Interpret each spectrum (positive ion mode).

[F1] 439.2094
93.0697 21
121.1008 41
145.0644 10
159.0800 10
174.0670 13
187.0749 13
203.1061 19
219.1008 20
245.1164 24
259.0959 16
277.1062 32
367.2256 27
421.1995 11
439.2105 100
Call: Best ion formula, uncertain: C24H32NaO6+. This ion alone may not settle the call. (p = 0.72). Eluted at 4.8 min.
Assigned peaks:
- 439.2105 C24H32NaO6+ precursor
- 277.1062 C15H17O5+
- 259.0959 C15H15O4+
- 245.1164 C15H17O3+
- 219.1008 C13H15O3+
- 203.1061 C13H15O2+
- 187.0749 C12H11O2+
- 174.0670 C11H10O2+•
- 159.0800 C11H11O+
- 145.0644 C10H9O+
- 121.1008 C9H13+
- 93.0697 C7H9+

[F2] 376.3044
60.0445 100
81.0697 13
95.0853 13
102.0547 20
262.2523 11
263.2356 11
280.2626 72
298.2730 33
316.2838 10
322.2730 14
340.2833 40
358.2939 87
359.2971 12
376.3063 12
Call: Tentatively the lipid Cer 20:0;O4 (C20H41NO5, [M+H]+). (p = 0.62). Eluted at 4.9 min.
Assigned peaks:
- 376.3063 C20H42NO5+ precursor
- 358.2939 C20H40NO4+
- 340.2833 C20H38NO3+
- 322.2730 C20H36NO2+
- 316.2838 C18H38NO3+
- 298.2730 C18H36NO2+
- 280.2626 C18H34NO+
- 263.2356 C18H31O+
- 262.2523 C18H32N+
- 102.0547 C4H8NO2+
- 95.0853 C7H11+
- 81.0697 C6H9+
- 60.0445 C2H6NO+

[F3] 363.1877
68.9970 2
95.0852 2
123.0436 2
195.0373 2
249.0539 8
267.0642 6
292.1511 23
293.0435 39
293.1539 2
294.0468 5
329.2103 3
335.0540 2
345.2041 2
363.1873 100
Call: Ion formula C17H28N2NaO5+; adduct and structure open. A better scan would help confirm this. Eluted at 4.8 min.

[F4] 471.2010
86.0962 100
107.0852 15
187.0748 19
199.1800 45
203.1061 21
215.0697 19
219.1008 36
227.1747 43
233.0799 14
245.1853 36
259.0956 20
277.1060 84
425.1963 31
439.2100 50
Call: Precursor loses CH2O2 to 425.1963. Low-mass fragments fit 107.0852 C8H11+, 86.0962 C5H12N+. Often a marker: 86.0962 (leucine or isoleucine immonium); isomers are possible. No formula scored well. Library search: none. Eluted at 4.9 min.

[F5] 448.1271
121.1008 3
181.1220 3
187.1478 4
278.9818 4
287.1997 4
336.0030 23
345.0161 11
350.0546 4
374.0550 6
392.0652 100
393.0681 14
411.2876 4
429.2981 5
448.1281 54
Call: Likely metal adduct ion. (p = 0.50). Eluted at 4.9 min.

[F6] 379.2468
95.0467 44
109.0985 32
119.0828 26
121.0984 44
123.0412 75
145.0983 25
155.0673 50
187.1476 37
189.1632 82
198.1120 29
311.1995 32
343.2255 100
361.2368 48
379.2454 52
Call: Ion formula C22H35O5+; adduct and structure open. A better scan would help confirm this. Some main peaks are unassigned, so the spectrum may be mixed. Eluted at 4.8 min.

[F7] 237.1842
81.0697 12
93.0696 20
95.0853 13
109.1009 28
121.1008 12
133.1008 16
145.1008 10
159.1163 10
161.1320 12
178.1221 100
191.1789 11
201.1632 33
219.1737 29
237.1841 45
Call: Ion formula C15H25O2+; adduct and structure open. (p = 1.00). Eluted at 4.8 min.
Assigned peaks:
- 237.1841 C15H25O2+ precursor
- 219.1737 C15H23O+
- 201.1632 C15H21+
- 191.1789 C14H23+
- 161.1320 C12H17+
- 159.1163 C12H15+
- 133.1008 C10H13+
- 121.1008 C9H13+
- 109.1009 C8H13+
- 95.0853 C7H11+
- 93.0696 C7H9+
- 81.0697 C6H9+

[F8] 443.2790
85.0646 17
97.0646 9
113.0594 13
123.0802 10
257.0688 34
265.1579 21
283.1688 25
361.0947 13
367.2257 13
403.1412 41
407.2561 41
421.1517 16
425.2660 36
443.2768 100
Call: C27H39O5+; most likely C27H38O5 as [M+H]+. No structure assigned. A better scan would help confirm this. (p = 0.76). Eluted at 4.8 min.
Assigned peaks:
- 443.2768 C27H39O5+ precursor
- 425.2660 C27H37O4+
- 407.2561 C27H35O3+
- 367.2257 C24H31O3+
- 283.1688 C19H23O2+
- 265.1579 C19H21O+
- 123.0802 C8H11O+
- 113.0594 C6H9O2+
- 97.0646 C6H9O+
- 85.0646 C5H9O+

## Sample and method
Sample origin: Alternaria
Instrument: Q Exactive
Study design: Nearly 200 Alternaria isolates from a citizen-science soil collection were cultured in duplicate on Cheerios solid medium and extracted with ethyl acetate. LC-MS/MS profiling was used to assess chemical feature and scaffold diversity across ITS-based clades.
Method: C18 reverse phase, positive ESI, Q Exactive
Material: fungal culture extract
Time: 3 weeks
Extract: ethyl acetate
Dataset: Chemical and Genetic Fungal Diversity
